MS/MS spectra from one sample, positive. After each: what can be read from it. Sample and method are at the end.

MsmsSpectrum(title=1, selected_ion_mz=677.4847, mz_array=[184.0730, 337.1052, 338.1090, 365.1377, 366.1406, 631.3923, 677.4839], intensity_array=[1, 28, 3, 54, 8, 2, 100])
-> Ion formula probably C34H70NaO11+. This ion alone may not settle the call. Elutes at 7.8 min.

MsmsSpectrum(title=2, selected_ion_mz=256.2648, mz_array=[88.0776, 102.0921, 116.1087, 200.1997, 256.2638], intensity_array=[12, 9, 5, 3, 100], ann=["C4H10NO+", "C5H12NO+", "C6H14NO+", "C12H26NO+ (C4H8 lost)", "C16H34NO+ precursor"])
-> [M+H]+ of C16H33NO; a weak lead is Palmitamide, CCCCCCCCCCCCCCCC(N)=O or something close to it. (p = 0.67). Elutes at 7.8 min.
Structure candidates for C16H33NO [M+H]+, most likely first: Palmitamide, CCCCCCCCCCCCCCCC(N)=O (49%); N-methylpentadecanamide, CCCCCCCCCCCCCCC(=O)NC (5%); other (46%)

MsmsSpectrum(title=3, selected_ion_mz=451.2692, mz_array=[89.0636, 119.0861, 133.0862, 149.0600, 163.1109, 205.1595, 215.1413, 229.1613, 233.1547, 247.1702, 395.2049, 435.3288, 449.2525, 451.2693], intensity_array=[2, 2, 3, 2, 2, 4, 2, 4, 10, 2, 12, 4, 2, 100], ann=["", "C9H11+", "C6H13O3+", "C9H9O2+", "", "C14H21O+", "", "C16H21O+", "", "", "C19H32NaO7+ (C4H8 lost)", "", "", "C23H40NaO7+ precursor"])
-> Ion formula probably C23H40NaO7+. This ion alone may not settle the call. (p = 0.61). Elutes at 7.9 min.

MsmsSpectrum(title=4, selected_ion_mz=315.1235, mz_array=[105.0344, 106.0383, 149.0603, 150.0640], intensity_array=[35, 2, 100, 12], ann=["C7H5O+", "", "C9H9O2+", ""])
-> Likely Diethylene glycol dibenzoate, O=C(OCCOCCOC(=O)c1ccccc1)c1ccccc1 or a close isomer (C18H18O5, [M+H]+). (p = 0.89). Elutes at 7.9 min.
Structure candidates for C18H18O5 [M+H]+, most likely first: Diethylene glycol dibenzoate, O=C(OCCOCCOC(=O)c1ccccc1)c1ccccc1 (42%); other (58%)

MsmsSpectrum(title=5, selected_ion_mz=365.1376, mz_array=[105.0354, 106.0352, 243.0987, 365.1368], intensity_array=[4, 3, 4, 100], ann=["C7H5O+", "", "C13H16NaO3+", "C20H22NaO5+ precursor"])
-> Ion formula probably C20H22NaO5+. (p = 0.63). Elutes at 8.0 min.
Structure candidates for C20H22O5 [M+Na]+, most likely first: 3-(3-benzoyloxypropoxy)propyl benzoate, O=C(OCCCOCCCOC(=O)c1ccccc1)c1ccccc1 (7%); COC(=O)C12CC(O)CCC3C4C(C(OC(=O)c5ccccc5)C31)C42 (3%); other (90%)

MsmsSpectrum(title=6, selected_ion_mz=765.5369, mz_array=[177.1166, 184.0728, 337.1085, 449.3047, 450.3079, 451.2756, 451.3134, 467.3093, 762.5070, 763.5082, 765.5365], intensity_array=[1, 2, 4, 37, 15, 2, 2, 1, 2, 1, 100], ann=["", "", "", "", "", "", "", "C23H48O7P+", "", "", "C42H79NaO8P+ precursor"])
-> Ion formula probably C42H79NaO8P+. This ion alone may not settle the call. (p = 0.74). Elutes at 8.0 min.

MsmsSpectrum(title=7, selected_ion_mz=672.5284, mz_array=[85.1042, 89.0609, 105.0321, 133.0866, 163.0770, 177.1117, 241.2513, 285.2802, 337.1028, 459.2815, 655.5124, 669.4161, 672.5212], intensity_array=[13, 67, 16, 100, 18, 60, 14, 15, 28, 18, 26, 17, 45], ann=["", "C4H9O2+", "C7H5O+", "C6H13O3+", "C10H11O2+", "C8H17O4+", "C16H33O+", "C18H37O2+", "", "C20H43O11+", "", "", "C34H74NO11+ precursor"])
-> Ion formula probably C34H74NO11+. A better scan would help confirm this. (p = 0.71). Elutes at 8.1 min.
Structure candidates for C34H70O11 [M+NH4]+, most likely first: CCCCCCCCCCCCCCOCCOCCOCCOCCOCCOCCOCCOCCOCCOCCO (24%); CCCCCCCOCCOCCOCCOCCOCCOCCOCCOCCOCCOCCOCCCCCCC (4%); CCCCCCCCOCCOCCOCCOCCOCCOCCOCCOCCOCCOCCOCCCCCC (3%); other (69%)

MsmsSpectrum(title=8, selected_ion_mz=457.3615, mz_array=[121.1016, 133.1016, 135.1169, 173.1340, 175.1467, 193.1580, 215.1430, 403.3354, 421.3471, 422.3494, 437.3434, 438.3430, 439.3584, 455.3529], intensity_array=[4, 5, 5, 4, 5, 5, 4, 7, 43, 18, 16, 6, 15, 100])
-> Likely formula C30H46O3 ([M+H]+, ion C30H47O3+). The selected precursor is its M+2 isotope peak. (p = 0.70). Elutes at 8.1 min.

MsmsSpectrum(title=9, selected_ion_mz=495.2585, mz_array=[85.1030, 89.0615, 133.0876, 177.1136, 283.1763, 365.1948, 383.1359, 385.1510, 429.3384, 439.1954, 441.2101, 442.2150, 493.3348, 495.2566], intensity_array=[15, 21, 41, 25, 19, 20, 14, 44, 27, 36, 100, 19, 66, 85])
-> Losses from the precursor: C4H8 to 439.1954. Fragments with one fitting formula: 89.0615 C4H9O2+, 85.1030 C6H13+. Possible markers: 89.0615 (polyethylene glycol unit). No formula scored well. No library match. Elutes at 8.1 min.

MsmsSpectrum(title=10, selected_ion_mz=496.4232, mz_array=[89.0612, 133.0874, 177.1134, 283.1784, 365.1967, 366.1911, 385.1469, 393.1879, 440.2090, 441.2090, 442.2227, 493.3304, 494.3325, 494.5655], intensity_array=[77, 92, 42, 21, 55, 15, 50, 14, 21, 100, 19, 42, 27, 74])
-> Ion formula probably C26H58NO7+. A better scan would help confirm this. Some main peaks are unassigned, so the spectrum may be mixed. Elutes at 8.1 min.

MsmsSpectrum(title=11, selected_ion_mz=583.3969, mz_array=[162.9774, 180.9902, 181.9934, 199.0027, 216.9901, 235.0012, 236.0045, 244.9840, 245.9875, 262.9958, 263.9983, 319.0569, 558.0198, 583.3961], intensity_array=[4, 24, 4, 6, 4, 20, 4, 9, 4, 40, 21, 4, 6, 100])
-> Formula candidates: C29H60O9P+ (85% of fragment height). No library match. Elutes at 8.2 min.

MsmsSpectrum(title=12, selected_ion_mz=601.3136, mz_array=[179.0681, 259.0345, 315.0976, 316.1006, 443.1821, 471.1777, 499.2454, 500.2483, 501.2602, 527.2399, 528.2448, 545.2513, 546.2542, 601.3137], intensity_array=[13, 16, 40, 5, 4, 10, 10, 3, 4, 17, 5, 16, 5, 100], ann=["C8H12NaO3+", "", "", "", "C19H33NaO8P+", "C20H33NaO9P+", "", "", "", "C24H41NaO9P+ (C4H10O lost)", "", "C24H43NaO10P+ (C4H8 lost)", "", "C28H51NaO10P+ precursor"])
-> Likely formula C28H51O10P ([M+Na]+, ion C28H51NaO10P+). A better scan would help confirm this. (p = 0.79). Elutes at 8.3 min.

MsmsSpectrum(title=13, selected_ion_mz=579.3317, mz_array=[152.9949, 162.9796, 180.9901, 198.9997, 216.9904, 219.0061, 235.0003, 237.0526, 244.9848, 262.9955, 263.9992, 319.0587, 393.1321, 449.1953], intensity_array=[6, 7, 48, 9, 7, 8, 33, 9, 18, 100, 10, 14, 6, 7], ann=["C3H6O5P+", "C4H4O5P+", "C4H6O6P+", "C4H8O7P+", "C7H6O6P+", "", "C7H8O7P+", "C8H14O6P+", "C8H6O7P+", "", "", "", "C16H26O9P+", "C20H34O9P+"])
-> Likely formula C28H51O10P ([M+H]+, ion C28H52O10P+). A better scan would help confirm this. (p = 0.77). Elutes at 8.3 min.
Structure candidates for C28H51O10P [M+H]+, most likely first: CCCCOC(=O)CC(C(=O)OCCCC)P(=O)(OCCCC)C(CC(=O)OCCCC)C(=O)OCCCC (in silico) (13%); other (87%)

MsmsSpectrum(title=14, selected_ion_mz=343.1548, mz_array=[105.0345, 106.0376, 163.0759, 164.0779], intensity_array=[98, 4, 100, 10], ann=["C7H5O+", "", "C10H11O2+", ""])
-> Tentatively Di(propylene glycol) dibenzoate, CC(COCC(C)OC(=O)c1ccccc1)OC(=O)c1ccccc1 (C20H22O5, [M+H]+). Likely class: Benzene and substituted derivatives. (p = 0.61). Elutes at 8.3 min.
Structure candidates for C20H22O5 [M+H]+, most likely first: Di(propylene glycol) dibenzoate, CC(COCC(C)OC(=O)c1ccccc1)OC(=O)c1ccccc1 (61%); 2-(2-benzoyloxypropoxy)propyl benzoate, CC(COC(=O)c1ccccc1)OCC(C)OC(=O)c1ccccc1 (11%); 3-(3-benzoyloxypropoxy)propyl benzoate, O=C(OCCCOCCCOC(=O)c1ccccc1)c1ccccc1 (10%); 2-(1-benzoyloxypropan-2-yloxy)propyl benzoate, CC(COC(=O)c1ccccc1)OC(C)COC(=O)c1ccccc1 (9%); other (9%)

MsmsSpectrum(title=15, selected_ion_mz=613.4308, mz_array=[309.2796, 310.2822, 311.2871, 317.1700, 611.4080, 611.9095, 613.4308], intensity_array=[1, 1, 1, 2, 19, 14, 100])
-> Ion formula probably C32H62NaO9+. This ion alone may not settle the call. Elutes at 8.5 min.

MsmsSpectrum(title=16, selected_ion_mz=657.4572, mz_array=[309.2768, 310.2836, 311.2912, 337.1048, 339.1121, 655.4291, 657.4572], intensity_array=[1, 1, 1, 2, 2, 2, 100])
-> Composition C34H66NaO10+; not identified further. A better scan would help confirm this. Elutes at 8.5 min.

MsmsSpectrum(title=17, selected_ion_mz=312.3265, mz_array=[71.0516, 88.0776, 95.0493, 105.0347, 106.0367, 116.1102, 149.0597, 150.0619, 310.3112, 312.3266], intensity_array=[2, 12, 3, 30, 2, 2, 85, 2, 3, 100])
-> Composition C20H42NO+; not identified further. A better scan would help confirm this. Elutes at 8.9 min.

MsmsSpectrum(title=18, selected_ion_mz=437.3421, mz_array=[107.0860, 109.1023, 123.1175, 135.1172, 149.0959, 149.1337, 175.1474, 191.1785, 215.1809, 233.1898, 235.1708, 287.2364, 423.3611, 437.3427], intensity_array=[5, 5, 4, 6, 8, 4, 5, 4, 4, 5, 5, 17, 5, 100], ann=["C8H11+", "C8H13+", "C9H15+", "C10H15+", "C10H13O+", "C11H17+", "C13H19+", "C14H23+", "C16H23+", "C16H25O+", "C15H23O2+", "C20H31O+", "", "C30H45O2+ precursor"])
-> Composition C30H45O2+; not identified further. A better scan would help confirm this. (p = 0.98). Elutes at 8.9 min.
Structure candidates for C30H44O2 [M+H]+, most likely first: CC1CCC2(C)CCC3(C)C(=CC(=O)C4C5(C)C=CC(=O)C(C)(C)C5CCC43C)C2C1C (in silico) (8%); CC1(C)CCC2(C)CCC3(C)C(=CC(=O)C4C5(C)C=CC(=O)C(C)(C)C5CCC43C)C2C1 (in silico) (5%); other (87%)

MsmsSpectrum(title=19, selected_ion_mz=441.3736, mz_array=[109.1012, 121.1021, 123.1177, 135.1174, 149.0962, 189.1625, 233.1905, 235.1690, 287.2372, 423.3653, 438.3453, 438.5044, 439.5089, 441.3734], intensity_array=[3, 3, 3, 4, 5, 3, 5, 5, 10, 3, 3, 12, 6, 100], ann=["C8H13+", "C9H13+", "C9H15+", "C10H15+", "C10H13O+", "C14H21+", "C16H25O+", "C15H23O2+", "C20H31O+", "C30H47O+ (H2O lost)", "", "", "", "C30H49O2+ precursor"])
-> Composition C30H49O2+; not identified further. Likely class: Prenol lipids. (p = 1.00). Elutes at 9.0 min.

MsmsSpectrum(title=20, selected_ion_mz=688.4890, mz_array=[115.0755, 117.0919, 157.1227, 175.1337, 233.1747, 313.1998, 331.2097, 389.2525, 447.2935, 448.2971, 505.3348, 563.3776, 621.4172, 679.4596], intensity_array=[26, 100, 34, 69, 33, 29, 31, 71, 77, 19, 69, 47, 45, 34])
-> Formula candidates: C37H71NO8P+ (92% of fragment height). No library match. Elutes at 9.0 min.

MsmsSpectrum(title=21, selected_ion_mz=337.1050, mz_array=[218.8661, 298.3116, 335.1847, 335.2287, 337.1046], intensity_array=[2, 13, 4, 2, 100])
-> Ion formula probably C18H18NaO5+. A better scan would help confirm this. Elutes at 9.1 min.

MsmsSpectrum(title=22, selected_ion_mz=698.4686, mz_array=[115.0764, 133.0855, 149.1284, 184.0733, 233.1689, 311.1857, 337.1015, 389.2505, 445.2759, 563.3649, 621.4243, 695.4636, 696.3954, 698.4721], intensity_array=[7, 3, 2, 8, 2, 3, 2, 3, 3, 2, 4, 3, 2, 100], ann=["C6H11O2+", "", "", "C5H15NO4P+", "", "C17H27O5+", "", "", "", "", "", "", "", "C38H69NO8P+ precursor"])
-> Tentatively the lipid PC 30:4 (C38H68NO8P, [M+H]+). A better scan would help confirm this. (p = 0.64). Elutes at 9.2 min.

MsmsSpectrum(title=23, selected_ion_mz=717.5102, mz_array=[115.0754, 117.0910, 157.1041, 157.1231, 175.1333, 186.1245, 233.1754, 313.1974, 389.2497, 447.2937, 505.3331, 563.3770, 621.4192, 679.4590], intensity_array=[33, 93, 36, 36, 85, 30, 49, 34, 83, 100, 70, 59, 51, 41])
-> No formula scored well. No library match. Elutes at 9.2 min.

MsmsSpectrum(title=24, selected_ion_mz=395.3676, mz_array=[81.0716, 95.0867, 105.0712, 107.0853, 109.1016, 131.0854, 133.1013, 145.1014, 147.1170, 157.1010, 159.1171, 173.1322, 199.1478, 395.3673], intensity_array=[20, 27, 27, 20, 24, 31, 42, 91, 52, 25, 100, 20, 21, 64], ann=["C6H9+", "C7H11+", "C8H9+", "C8H11+", "C8H13+", "C10H11+", "C10H13+", "C11H13+", "C11H15+", "C12H13+", "C12H15+", "C13H17+", "C15H19+", "C29H47+ precursor"])
-> Ion formula probably C29H47+. Likely class: Steroids and steroid derivatives. (p = 0.88). Elutes at 9.3 min.
Structure candidates, most likely first: Ikshusterol, CCC(CCC(C)C1CCC2C3C(O)C=C4CC(O)CCC4(C)C3CCC12C)C(C)C as [M+H-2H2O]+ (19%); Stigmast-4-ene-3,6-diol, CCC(CCC(C)C1CCC2C3CC(O)C4=CC(O)CCC4(C)C3CCC12C)C(C)C as [M+H-2H2O]+ (4%); CCC(CCC(C)C1CCC2C3C=CC4=CC=CCC4(C)C3CCC12C)C(C)C as [M+H]+ (4%); other (73%)

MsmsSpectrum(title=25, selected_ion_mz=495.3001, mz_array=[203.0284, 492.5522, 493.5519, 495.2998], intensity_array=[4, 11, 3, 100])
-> Composition C29H45NaO3P+; not identified further. This ion alone may not settle the call. Elutes at 9.3 min.

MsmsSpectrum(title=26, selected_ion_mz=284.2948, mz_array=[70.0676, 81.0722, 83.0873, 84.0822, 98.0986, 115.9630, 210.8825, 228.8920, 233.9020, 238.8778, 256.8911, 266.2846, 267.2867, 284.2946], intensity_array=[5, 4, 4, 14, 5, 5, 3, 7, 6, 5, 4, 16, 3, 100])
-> Likely formula C18H37NO ([M+H]+, ion C18H38NO+). Elutes at 9.3 min.

MsmsSpectrum(title=27, selected_ion_mz=429.3735, mz_array=[81.0706, 95.0869, 109.1019, 135.1177, 145.1014, 157.1007, 159.1164, 163.1113, 175.1111, 253.1948, 393.3525, 411.3628, 412.3666, 429.3735], intensity_array=[6, 9, 8, 10, 6, 6, 9, 6, 15, 6, 12, 25, 8, 100], ann=["C6H9+", "C7H11+", "C8H13+", "C10H15+", "C11H13+", "C12H13+", "C12H15+", "C11H15O+", "C12H15O+", "", "C29H45+ (2 H2O lost)", "C29H47O+ (H2O lost)", "", "C29H49O2+ precursor"])
-> Likely formula C29H48O2 ([M+H]+, ion C29H49O2+). A better scan would help confirm this. (p = 0.83). Elutes at 9.4 min.
Structure candidates for C29H48O2 [M+H]+, most likely first: CCC(CCC(C)C1CCC2C3C(=O)C=C4CC(O)CCC4(C)C3CCC12C)C(C)C (27%); CCC(CCC(C)C1CCC2C3C(C=O)=C4CC(O)CCC4(C)C3CCC12C)C(C)C (8%); Stigmastane-3,6-dione, CCC(CCC(C)C1CCC2C3CC(=O)C4CC(=O)CCC4(C)C3CCC12C)C(C)C (4%); CCC(CCC(C)C1CCC2C3C(=O)C(=O)C4CCCCC4(C)C3CCC12C)C(C)C (3%); other (58%)

MsmsSpectrum(title=28, selected_ion_mz=735.5400, mz_array=[79.0669, 87.0455, 99.0807, 108.0866, 115.0754, 117.0919, 137.1071, 157.1226, 166.1275, 175.1326, 184.0725, 233.1734, 309.2277, 367.2680], intensity_array=[10, 52, 24, 76, 51, 100, 34, 43, 18, 59, 21, 44, 12, 12], ann=["", "C4H7O2+", "C6H11O+", "", "C6H11O2+", "C6H13O2+", "C8H13N2+", "C9H17O2+", "", "C9H19O3+", "C5H15NO4P+", "", "", "C25H35O2+"])
-> Ion formula probably C42H76N2O6P+. A better scan would help confirm this. (p = 0.81). Elutes at 9.4 min.

MsmsSpectrum(title=29, selected_ion_mz=757.5208, mz_array=[117.0916, 157.1042, 175.1330, 184.0733, 186.1240, 389.2510, 447.2926, 505.3370, 506.3378, 563.3762, 621.4191, 679.4622, 737.5046, 757.5219], intensity_array=[3, 2, 2, 9, 2, 3, 4, 4, 1, 4, 3, 3, 2, 100], ann=["C6H13O2+", "", "C9H19O3+", "", "C11H17NNa+", "", "", "", "", "", "", "", "", "C42H75N2NaO6P+ precursor"])
-> Ion formula probably C42H75N2NaO6P+. This ion alone may not settle the call. (p = 0.83). Elutes at 9.4 min.

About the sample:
Organism: Homo sapiens
Mass spectrometer: maXis
Preparation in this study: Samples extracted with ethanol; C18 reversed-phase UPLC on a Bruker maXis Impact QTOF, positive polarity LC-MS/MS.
Clinical group: healthy late preterm infant
Method: C18 RP-UPLC maXis Impact positive mode
Material: oral cavity swab
